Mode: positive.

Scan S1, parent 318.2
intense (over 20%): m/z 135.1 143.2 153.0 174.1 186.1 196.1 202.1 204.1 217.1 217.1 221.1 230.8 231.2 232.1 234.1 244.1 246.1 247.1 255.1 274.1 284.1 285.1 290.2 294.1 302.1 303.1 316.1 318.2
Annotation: Tentatively COc1cc2nc(N3CCN(C=O)CC3)nc(N)c2cc1OC (C15H19N5O3, [M+H]+). Estimated probability 0.70. Retention 3.1 min.
Ranked candidates for C15H19N5O3 [M+H]+: COc1cc2nc(N3CCN(C=O)CC3)nc(N)c2cc1OC (0.70); other (0.30)

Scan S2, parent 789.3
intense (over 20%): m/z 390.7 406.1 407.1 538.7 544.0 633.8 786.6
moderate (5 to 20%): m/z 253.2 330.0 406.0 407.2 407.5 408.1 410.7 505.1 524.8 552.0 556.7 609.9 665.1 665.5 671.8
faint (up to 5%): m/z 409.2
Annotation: [2M+Na]+ of C21H25N3O2S; a weak lead is Quetiapine, OCCOCCN1CCN(C2=Nc3ccccc3Sc3ccccc32)CC1 or something close to it. Another ion of the same compound would help confirm this. Estimated probability 0.68. Retention 3.5 min.

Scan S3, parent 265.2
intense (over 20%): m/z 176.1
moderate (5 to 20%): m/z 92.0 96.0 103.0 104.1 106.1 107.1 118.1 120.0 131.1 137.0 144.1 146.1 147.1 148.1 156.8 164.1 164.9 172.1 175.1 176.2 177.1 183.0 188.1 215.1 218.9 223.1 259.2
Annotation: Tentative composition C15H25N2O2+. Retention 3.5 min.

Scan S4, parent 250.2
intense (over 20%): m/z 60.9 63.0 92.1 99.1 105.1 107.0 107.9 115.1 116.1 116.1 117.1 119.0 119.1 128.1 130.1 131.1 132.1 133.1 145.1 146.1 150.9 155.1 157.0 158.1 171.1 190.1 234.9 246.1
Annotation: Tentative composition C15H24NO2+. Retention 3.7 min.

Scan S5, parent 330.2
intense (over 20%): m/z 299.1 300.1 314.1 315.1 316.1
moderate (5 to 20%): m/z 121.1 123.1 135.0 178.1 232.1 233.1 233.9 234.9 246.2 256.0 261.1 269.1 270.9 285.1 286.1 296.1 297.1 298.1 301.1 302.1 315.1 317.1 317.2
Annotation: The ion is C20H25ClNO+. A better scan would help confirm this. Retention 3.7 min.

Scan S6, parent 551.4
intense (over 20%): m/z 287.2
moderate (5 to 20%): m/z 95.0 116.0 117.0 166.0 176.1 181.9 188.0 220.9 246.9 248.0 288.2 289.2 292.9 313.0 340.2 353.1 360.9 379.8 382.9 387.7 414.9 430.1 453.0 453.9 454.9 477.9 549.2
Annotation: The ion is C30H48N4NaO4+. Another ion of the same compound would help confirm this. Retention 3.8 min.

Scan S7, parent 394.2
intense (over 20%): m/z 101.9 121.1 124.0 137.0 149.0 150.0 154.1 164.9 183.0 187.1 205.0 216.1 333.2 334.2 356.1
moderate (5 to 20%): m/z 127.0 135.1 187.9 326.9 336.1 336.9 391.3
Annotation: Tentative composition C23H28N3O3+. A better scan would help confirm this. Retention 3.9 min.

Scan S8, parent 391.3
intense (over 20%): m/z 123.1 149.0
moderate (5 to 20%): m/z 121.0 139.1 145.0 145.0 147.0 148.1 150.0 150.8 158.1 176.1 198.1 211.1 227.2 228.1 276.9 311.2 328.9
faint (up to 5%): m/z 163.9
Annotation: [M+H]+ of C24H38O4; a weak lead is Diisooctyl phthalate, CC(C)CCCCCOC(=O)c1ccccc1C(=O)OCCCCCC(C)C or something close to it. Estimated probability 0.60. Retention 4.3 min.

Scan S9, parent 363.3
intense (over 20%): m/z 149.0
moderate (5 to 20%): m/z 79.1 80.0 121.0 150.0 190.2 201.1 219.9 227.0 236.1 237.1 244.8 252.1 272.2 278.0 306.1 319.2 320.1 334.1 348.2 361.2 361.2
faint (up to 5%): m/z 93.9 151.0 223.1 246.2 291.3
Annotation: [M+H]+ of C22H34O4; a weak lead is Diheptyl phthalate, CCCCCCCOC(=O)c1ccccc1C(=O)OCCCCCCC or something close to it. A better scan would help confirm this. Estimated probability 0.64. Retention 7.5 min.

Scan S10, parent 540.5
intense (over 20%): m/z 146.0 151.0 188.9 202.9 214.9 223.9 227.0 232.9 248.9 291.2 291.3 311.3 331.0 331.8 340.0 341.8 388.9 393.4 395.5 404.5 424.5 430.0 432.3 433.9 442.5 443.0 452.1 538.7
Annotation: Tentative composition C33H66NO4+. Retention 9.4 min.

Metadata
MS platform: maXis
Run details: dose: 10 µM; run type: standard; extract: methanol
Study: NIH Pharmacologically Active Library
